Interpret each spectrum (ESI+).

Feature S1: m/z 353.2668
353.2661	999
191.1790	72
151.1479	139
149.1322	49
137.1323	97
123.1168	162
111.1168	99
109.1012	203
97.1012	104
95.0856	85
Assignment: Fragments with one fitting formula: 151.1479 C11H19+, 149.1322 C11H17+, 137.1323 C10H17+, 123.1168 C9H15+, 111.1168 C8H15+, 109.1012 C8H13+, 97.1012 C7H13+, 95.0856 C7H11+. No confident formula. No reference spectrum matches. tR 22.6 min.

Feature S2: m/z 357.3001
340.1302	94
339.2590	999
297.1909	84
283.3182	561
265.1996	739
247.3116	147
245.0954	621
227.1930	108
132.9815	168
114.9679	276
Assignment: Composition C21H41O4+; not identified further. A better scan would help confirm this. Some main peaks are unassigned, so the spectrum may be mixed. tR 23.3 min.

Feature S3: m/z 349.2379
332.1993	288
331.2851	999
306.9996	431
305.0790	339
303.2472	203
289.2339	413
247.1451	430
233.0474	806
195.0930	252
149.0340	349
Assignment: Composition C21H33O4+; not identified further. A better scan would help confirm this. Some main peaks are unassigned, so the spectrum may be mixed. tR 22.6 min.

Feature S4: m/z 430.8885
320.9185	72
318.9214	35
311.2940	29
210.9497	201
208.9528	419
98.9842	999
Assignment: Reads as inorganic or metal-containing ion. Estimated probability 0.80. tR 22.6 min.

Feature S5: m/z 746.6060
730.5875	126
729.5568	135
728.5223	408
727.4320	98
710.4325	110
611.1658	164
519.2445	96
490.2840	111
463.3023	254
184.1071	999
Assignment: Tentative composition C42H85NO7P+. A better scan would help confirm this. tR 23.8 min.

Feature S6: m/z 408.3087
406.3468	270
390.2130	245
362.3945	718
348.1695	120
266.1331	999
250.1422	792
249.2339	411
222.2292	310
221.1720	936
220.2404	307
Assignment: Tentative composition C22H43NNaO4+. A better scan would help confirm this. Some main peaks are unassigned, so the spectrum may be mixed. tR 24.5 min.

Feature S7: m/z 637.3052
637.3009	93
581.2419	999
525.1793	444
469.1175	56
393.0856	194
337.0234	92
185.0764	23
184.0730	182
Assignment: Tentatively CC(C)(C)c1ccc(OP2(=O)OCC3(CO2)COP(=O)(Oc2ccc(C(C)(C)C)cc2C(C)(C)C)OC3)c(C(C)(C)C)c1 (C33H50O8P2, [M+H]+). A better scan would help confirm this. Estimated probability 0.58. tR 24.5 min.
Structure candidates for C33H50O8P2 [M+H]+, most likely first: CC(C)(C)c1ccc(OP2(=O)OCC3(CO2)COP(=O)(Oc2ccc(C(C)(C)C)cc2C(C)(C)C)OC3)c(C(C)(C)C)c1, p=0.58; not listed, p=0.42
Annotated peaks: m/z 637.3009 C33H51O8P2+ (precursor); m/z 581.2419 C29H43O8P2+ (loss of C4H8); m/z 525.1793 C25H35O8P2+ (loss of C8H16); m/z 469.1175 C21H27O8P2+ (loss of C12H24); m/z 393.0856 C15H23O8P2+; m/z 337.0234 C11H15O8P2+; m/z 184.0730 C9H12O4+•

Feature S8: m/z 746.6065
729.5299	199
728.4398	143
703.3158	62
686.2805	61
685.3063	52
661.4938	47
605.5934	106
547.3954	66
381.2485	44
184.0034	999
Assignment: Tentative composition C42H85NO7P+. tR 22.7 min.

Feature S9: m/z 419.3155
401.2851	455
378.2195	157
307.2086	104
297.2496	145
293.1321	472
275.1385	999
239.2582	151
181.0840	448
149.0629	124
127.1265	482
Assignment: Tentative composition C26H43O4+. A better scan would help confirm this. Some main peaks are unassigned, so the spectrum may be mixed. tR 23.4 min.

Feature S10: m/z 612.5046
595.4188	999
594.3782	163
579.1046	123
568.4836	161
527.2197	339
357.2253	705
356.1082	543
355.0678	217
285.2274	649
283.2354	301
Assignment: Composition C32H70NO9+; not identified further. A better scan would help confirm this. tR 25.8 min.

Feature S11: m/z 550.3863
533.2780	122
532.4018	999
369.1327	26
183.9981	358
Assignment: Composition C28H57NO7P+; not identified further. A better scan would help confirm this. Some main peaks are unassigned, so the spectrum may be mixed. tR 23.0 min.

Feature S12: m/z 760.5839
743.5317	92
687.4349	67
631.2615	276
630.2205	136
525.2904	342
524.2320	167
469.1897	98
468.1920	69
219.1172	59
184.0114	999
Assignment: Tentative composition C42H83NO8P+. A better scan would help confirm this. tR 25.5 min.

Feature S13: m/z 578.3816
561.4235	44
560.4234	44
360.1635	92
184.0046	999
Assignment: Tentative composition C29H57NO8P+. A better scan would help confirm this. tR 22.8 min.

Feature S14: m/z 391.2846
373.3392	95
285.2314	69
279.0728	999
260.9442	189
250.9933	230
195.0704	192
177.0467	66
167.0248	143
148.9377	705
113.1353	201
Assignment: Tentative composition C24H39O4+. A better scan would help confirm this. Some main peaks are unassigned, so the spectrum may be mixed. tR 22.8 min.

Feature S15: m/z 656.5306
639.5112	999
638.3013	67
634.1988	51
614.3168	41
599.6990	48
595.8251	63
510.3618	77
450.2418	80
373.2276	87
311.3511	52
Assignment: Composition C34H74NO10+; not identified further. A better scan would help confirm this. tR 25.3 min.

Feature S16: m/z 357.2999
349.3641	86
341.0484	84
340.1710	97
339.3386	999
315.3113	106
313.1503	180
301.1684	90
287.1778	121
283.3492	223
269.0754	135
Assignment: Composition C21H41O4+; not identified further. A better scan would help confirm this. tR 24.4 min.

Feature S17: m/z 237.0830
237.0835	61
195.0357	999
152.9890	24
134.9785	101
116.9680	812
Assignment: Reads as calcium adduct ion (CaC8H21O3S+). Estimated probability 0.93. tR 22.9 min.

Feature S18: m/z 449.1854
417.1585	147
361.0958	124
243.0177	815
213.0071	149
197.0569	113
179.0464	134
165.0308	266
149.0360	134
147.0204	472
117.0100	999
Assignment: Tentative composition C20H35O7P2+. Estimated probability 0.58. tR 24.5 min.
Annotated peaks: m/z 417.1585 C19H31O6P2+ (loss of CH4O); m/z 361.0958 C15H23O6P2+ (loss of C5H12O); m/z 243.0177 C6H13O6P2+; m/z 213.0071 C5H11O5P2+; m/z 179.0464 C6H12O4P+; m/z 165.0308 C5H10O4P+; m/z 149.0360 C5H10O3P+; m/z 147.0204 C5H8O3P+

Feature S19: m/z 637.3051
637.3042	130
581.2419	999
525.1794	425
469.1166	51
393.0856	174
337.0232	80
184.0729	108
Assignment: Tentative composition C33H51O8P2+. This ion alone may not settle the call. Estimated probability 0.66. tR 23.0 min.
Annotated peaks: m/z 637.3042 C33H51O8P2+ (precursor); m/z 581.2419 C29H43O8P2+ (loss of C4H8); m/z 525.1794 C25H35O8P2+ (loss of C8H16); m/z 469.1166 C21H27O8P2+ (loss of C12H24); m/z 393.0856 C15H23O8P2+; m/z 337.0232 C11H15O8P2+; m/z 184.0729 C9H12O4+•

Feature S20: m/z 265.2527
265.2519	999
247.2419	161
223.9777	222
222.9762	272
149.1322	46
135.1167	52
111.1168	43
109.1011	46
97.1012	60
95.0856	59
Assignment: Composition C18H33O+; not identified further. Likely class: Fatty Acyls. Estimated probability 1.00. tR 23.1 min.
Annotated peaks: m/z 265.2519 C18H33O+ (precursor); m/z 247.2419 C18H31+ (loss of H2O); m/z 149.1322 C11H17+ (loss of C7H16O); m/z 135.1167 C10H15+ (loss of C8H18O); m/z 111.1168 C8H15+ (loss of C10H18O); m/z 109.1011 C8H13+ (loss of C10H20O); m/z 97.1012 C7H13+ (loss of C11H20O); m/z 95.0856 C7H11+ (loss of C11H22O)

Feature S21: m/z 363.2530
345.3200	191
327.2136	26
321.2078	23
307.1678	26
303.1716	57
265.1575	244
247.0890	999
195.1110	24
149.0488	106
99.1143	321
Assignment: Composition C22H35O4+; not identified further. A better scan would help confirm this. Some main peaks are unassigned, so the spectrum may be mixed. tR 24.4 min.

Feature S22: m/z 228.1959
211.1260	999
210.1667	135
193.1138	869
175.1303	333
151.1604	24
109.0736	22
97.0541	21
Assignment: Tentative composition C13H26NO2+. A better scan would help confirm this. Some main peaks are unassigned, so the spectrum may be mixed. tR 25.7 min.

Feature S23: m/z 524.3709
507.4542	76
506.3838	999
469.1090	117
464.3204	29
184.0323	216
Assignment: Tentative composition C26H55NO7P+. A better scan would help confirm this. Some main peaks are unassigned, so the spectrum may be mixed. tR 23.3 min.

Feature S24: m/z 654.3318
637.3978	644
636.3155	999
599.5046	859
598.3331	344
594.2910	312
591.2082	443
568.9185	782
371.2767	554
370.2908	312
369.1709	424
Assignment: Tentative composition C33H54NO8P2+. A better scan would help confirm this. tR 23.1 min.

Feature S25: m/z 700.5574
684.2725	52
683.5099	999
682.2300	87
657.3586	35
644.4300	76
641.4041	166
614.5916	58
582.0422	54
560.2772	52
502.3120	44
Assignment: Composition C36H78NO11+; not identified further. A better scan would help confirm this. Some main peaks are unassigned, so the spectrum may be mixed. tR 25.0 min.

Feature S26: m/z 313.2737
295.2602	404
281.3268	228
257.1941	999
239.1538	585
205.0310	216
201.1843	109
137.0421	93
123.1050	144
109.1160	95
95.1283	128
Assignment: Tentative composition C19H37O3+. tR 22.7 min.

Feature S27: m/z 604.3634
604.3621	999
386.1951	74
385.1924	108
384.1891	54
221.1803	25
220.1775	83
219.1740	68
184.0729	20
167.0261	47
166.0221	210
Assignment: Tentative composition C34H49N3NaO5+. What was isolated is the M+2 isotope of that ion. Estimated probability 0.57. tR 24.0 min.

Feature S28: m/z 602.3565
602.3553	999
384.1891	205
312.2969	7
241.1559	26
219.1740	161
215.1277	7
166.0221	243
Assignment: Likely Cn1c(=O)n(Cc2cc(C(C)(C)C)c(O)c(C(C)(C)C)c2)c(=O)n(Cc2cc(C(C)(C)C)c(O)c(C(C)(C)C)c2)c1=O (C34H49N3O5, [M+Na]+). Likely class: Benzene and substituted derivatives. Estimated probability 0.77. tR 23.9 min.
Structure candidates for C34H49N3O5 [M+Na]+, most likely first: Cn1c(=O)n(Cc2cc(C(C)(C)C)c(O)c(C(C)(C)C)c2)c(=O)n(Cc2cc(C(C)(C)C)c(O)c(C(C)(C)C)c2)c1=O, p=0.77; not listed, p=0.23
Annotated peaks: m/z 602.3553 C34H49N3NaO5+ (precursor); m/z 384.1891 C19H27N3NaO4+; m/z 241.1559 C15H22NaO+; m/z 219.1740 C15H23O+ (piece *Cc1cc(C(C)(C)C)c(O)c(C(C)(C)C)c1); m/z 166.0221 C4H5N3NaO3+

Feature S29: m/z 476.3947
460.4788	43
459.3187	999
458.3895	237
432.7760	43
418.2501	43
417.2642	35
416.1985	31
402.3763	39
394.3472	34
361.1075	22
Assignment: Tentative composition C26H54NO6+. A better scan would help confirm this. Some main peaks are unassigned, so the spectrum may be mixed. tR 25.1 min.

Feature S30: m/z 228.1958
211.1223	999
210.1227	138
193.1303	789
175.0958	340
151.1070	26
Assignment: Composition C13H26NO2+; not identified further. A better scan would help confirm this. Some main peaks are unassigned, so the spectrum may be mixed. tR 24.5 min.

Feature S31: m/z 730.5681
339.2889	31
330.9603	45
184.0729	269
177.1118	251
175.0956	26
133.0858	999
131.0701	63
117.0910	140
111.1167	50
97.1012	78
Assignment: [M+NH4]+ of C37H76O12; a weak lead is CCCCCCCCCCCCCCCOCCOCCOCCOCCOCCOCCOCCOCCOCCOCCOCCO or something close to it. Estimated probability 0.55. tR 22.5 min.
Structure candidates for C37H76O12 [M+NH4]+, most likely first: CCCCCCCCCCCCCCCOCCOCCOCCOCCOCCOCCOCCOCCOCCOCCOCCO, p=0.55; not listed, p=0.45
Annotated peaks: m/z 184.0729 C9H12O4+•; m/z 177.1118 C8H17O4+; m/z 133.0858 C6H13O3+; m/z 131.0701 C6H11O3+; m/z 117.0910 C6H13O2+; m/z 111.1167 C8H15+; m/z 97.1012 C7H13+

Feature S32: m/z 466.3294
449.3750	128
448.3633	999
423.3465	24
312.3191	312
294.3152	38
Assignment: Composition C23H49NO6P+; not identified further. A better scan would help confirm this. Some main peaks are unassigned, so the spectrum may be mixed. tR 24.7 min.

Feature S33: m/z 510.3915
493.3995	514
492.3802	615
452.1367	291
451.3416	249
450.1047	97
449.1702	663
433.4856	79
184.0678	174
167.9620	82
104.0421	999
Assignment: Tentative composition C26H57NO6P+. Some main peaks are unassigned, so the spectrum may be mixed. tR 25.4 min.

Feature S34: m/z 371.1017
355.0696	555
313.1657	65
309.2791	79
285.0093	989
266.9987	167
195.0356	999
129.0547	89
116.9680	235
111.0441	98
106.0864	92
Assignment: Reads as siloxane background ion. Estimated probability 0.95. tR 23.6 min.

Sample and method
Species: Homo sapiens
Instrument: LTQ Orbitrap Velos
Method: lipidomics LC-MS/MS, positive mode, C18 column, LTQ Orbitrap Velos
Strain: Calu-3
Treatment: mock infection
Time: 0 h
Material: cultured lung cells, lipid extract
Extract: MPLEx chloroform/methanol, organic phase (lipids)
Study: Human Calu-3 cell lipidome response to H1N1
Tags: omics, lipidomics, H7N9
